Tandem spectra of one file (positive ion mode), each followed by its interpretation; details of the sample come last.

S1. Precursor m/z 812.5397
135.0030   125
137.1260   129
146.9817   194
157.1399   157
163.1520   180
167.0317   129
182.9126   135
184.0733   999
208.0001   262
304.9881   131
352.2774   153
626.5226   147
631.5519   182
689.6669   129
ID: Tentatively the lipid PC 36:5;O2 (C44H78NO10P, [M+H]+). Eluted at 462 s.

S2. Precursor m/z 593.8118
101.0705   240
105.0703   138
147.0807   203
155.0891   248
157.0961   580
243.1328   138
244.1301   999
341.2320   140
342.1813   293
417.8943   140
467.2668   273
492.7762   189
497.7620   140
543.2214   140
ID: Fragments with one fitting formula: 105.0703 C8H9+, 101.0705 C4H9N2O+. Eluted at 165 s.

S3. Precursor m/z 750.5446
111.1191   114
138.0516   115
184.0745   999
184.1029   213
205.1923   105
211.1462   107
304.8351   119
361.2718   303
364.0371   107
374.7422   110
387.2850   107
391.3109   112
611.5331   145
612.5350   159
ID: Ion formula probably C43H77NO7P+. Likely class: Glycerophospholipids. Eluted at 451 s.
Annotated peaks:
m/z 211.1462 C9H24O3P+
m/z 361.2718 C23H37O3+
m/z 612.5350 C40H70NO3+

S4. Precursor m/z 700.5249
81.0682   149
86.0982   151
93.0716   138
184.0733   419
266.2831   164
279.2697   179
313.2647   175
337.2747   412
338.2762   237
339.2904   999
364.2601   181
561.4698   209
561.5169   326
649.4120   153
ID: Ion formula probably C39H75NO7P+. Eluted at 594 s.

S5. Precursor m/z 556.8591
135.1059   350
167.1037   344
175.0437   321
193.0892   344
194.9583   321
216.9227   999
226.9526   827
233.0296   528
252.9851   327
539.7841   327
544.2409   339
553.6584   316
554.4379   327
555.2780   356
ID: Ranked ion formulas (unconfirmed): C10H13BrCl2KN2O13+ 0.63. Top candidate: [M+K]+ of C10H13BrCl2N2O13. Assuming C10H13BrCl2KN2O13+: main product ions: 233.0296 C8H9O8+, 226.9526 C7H6Cl2KN2+. Eluted at 676 s.

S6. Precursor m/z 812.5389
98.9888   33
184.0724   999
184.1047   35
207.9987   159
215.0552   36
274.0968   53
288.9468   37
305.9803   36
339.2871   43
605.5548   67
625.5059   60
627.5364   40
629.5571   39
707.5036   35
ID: Tentatively the lipid PC 36:5;O2 (C44H78NO10P, [M+H]+). Eluted at 552 s.
Annotated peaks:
m/z 339.2871 C21H39O3+
m/z 625.5059 C37H69O7+
m/z 627.5364 C41H71O4+

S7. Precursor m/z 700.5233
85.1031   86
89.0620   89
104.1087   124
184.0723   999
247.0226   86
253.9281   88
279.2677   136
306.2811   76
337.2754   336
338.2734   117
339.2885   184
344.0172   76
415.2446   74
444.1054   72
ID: Ion formula probably C39H75NO7P+. This scan alone may not settle the call. Eluted at 467 s.
Annotated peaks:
m/z 279.2677 C19H35O+
m/z 306.2811 C20H36NO+
m/z 337.2754 C21H37O3+
m/z 339.2885 C21H39O3+

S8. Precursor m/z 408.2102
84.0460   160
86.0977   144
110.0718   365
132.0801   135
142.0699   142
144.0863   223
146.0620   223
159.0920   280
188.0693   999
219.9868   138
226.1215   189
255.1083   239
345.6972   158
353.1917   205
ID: Fragments with one fitting formula: 132.0801 C9H10N+. Eluted at 206 s.

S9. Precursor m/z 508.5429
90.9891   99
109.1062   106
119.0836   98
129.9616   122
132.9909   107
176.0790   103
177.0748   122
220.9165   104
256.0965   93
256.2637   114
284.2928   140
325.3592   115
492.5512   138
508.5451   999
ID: Ion formula probably C34H70NO+. Eluted at 635 s.

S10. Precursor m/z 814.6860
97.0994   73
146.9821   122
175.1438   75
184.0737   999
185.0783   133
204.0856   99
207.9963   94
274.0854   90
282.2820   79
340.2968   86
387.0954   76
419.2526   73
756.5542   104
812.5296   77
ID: Tentatively the lipid SM 42:2;O2 (C47H93N2O6P, [M+H]+). What was isolated is the M+1 isotope of that ion. Eluted at 488 s.

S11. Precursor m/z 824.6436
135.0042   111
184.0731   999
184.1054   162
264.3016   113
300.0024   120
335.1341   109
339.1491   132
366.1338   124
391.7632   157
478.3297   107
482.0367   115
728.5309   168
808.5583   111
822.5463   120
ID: Ion formula probably C48H89NO7P+. What was isolated is the M+2 isotope of that ion. Eluted at 483 s.

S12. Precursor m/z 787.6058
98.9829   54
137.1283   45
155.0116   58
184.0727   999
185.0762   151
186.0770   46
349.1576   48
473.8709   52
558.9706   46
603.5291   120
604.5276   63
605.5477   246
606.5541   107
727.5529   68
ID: Ion formula probably C44H85NO8P+. What was isolated is the M+1 isotope of that ion. Eluted at 453 s.

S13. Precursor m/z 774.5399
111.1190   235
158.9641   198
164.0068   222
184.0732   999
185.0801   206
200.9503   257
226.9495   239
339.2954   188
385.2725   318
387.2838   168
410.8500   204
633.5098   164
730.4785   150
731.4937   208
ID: Ion formula probably C43H78NNaO7P+. This ion alone may not settle the call. Eluted at 789 s.

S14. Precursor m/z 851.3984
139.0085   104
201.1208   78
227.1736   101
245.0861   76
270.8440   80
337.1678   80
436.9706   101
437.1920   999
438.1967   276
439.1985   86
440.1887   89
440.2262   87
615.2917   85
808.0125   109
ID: Ion formula probably C48H60NaO12+. This scan alone may not settle the call. Eluted at 363 s.
Annotated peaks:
m/z 245.0861 C7H17O9+

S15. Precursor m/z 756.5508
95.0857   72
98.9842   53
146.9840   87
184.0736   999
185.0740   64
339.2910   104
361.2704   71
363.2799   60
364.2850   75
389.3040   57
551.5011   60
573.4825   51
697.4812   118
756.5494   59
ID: Likely the lipid PC 34:3 (C42H78NO8P, [M+H]+). Eluted at 506 s.
Annotated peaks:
m/z 95.0857 C7H11+
m/z 98.9842 H4O4P+
m/z 146.9840 C4H4O4P+
m/z 339.2910 C21H39O3+
m/z 364.2850 C22H38NO3+
m/z 389.3040 C25H41O3+
m/z 551.5011 C35H67O4+
m/z 697.4812 C39H70O8P+ (loss of C3H9N)
m/z 756.5494 C42H79NO8P+ (precursor)

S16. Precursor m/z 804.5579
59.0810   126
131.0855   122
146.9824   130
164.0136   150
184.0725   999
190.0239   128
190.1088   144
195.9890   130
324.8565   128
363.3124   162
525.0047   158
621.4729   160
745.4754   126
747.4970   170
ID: Ion formula probably C46H79NO8P+. This scan alone may not settle the call. Eluted at 515 s.

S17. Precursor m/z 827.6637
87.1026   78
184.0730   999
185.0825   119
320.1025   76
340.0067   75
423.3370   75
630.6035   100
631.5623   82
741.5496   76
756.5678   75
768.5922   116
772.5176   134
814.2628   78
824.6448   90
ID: C47H92N2O7P+; most likely C47H88NO7P as [M+NH4]+. No structure assigned. Eluted at 551 s.
Annotated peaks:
m/z 741.5496 C41H78N2O7P+ (loss of C6H14)
m/z 768.5922 C44H83NO7P+ (loss of C3H9N)

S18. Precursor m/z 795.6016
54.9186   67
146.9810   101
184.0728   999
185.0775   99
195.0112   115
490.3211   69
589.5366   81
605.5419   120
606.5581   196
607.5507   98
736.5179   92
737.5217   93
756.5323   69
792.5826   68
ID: Tentatively the lipid SM 40:5;O3 (C45H83N2O7P, [M+H]+). Eluted at 523 s.
Annotated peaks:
m/z 607.5507 C34H76N2O4P+
m/z 737.5217 C41H74N2O7P+ (loss of C4H10)

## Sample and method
Species: Homo sapiens
Mass spectrometer: maXis
Material: sputum
Method: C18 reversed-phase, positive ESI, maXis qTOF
Dataset: Cross Sectional CF Sputum Samples
Tags: cystic fibrosis, sputum
Accession: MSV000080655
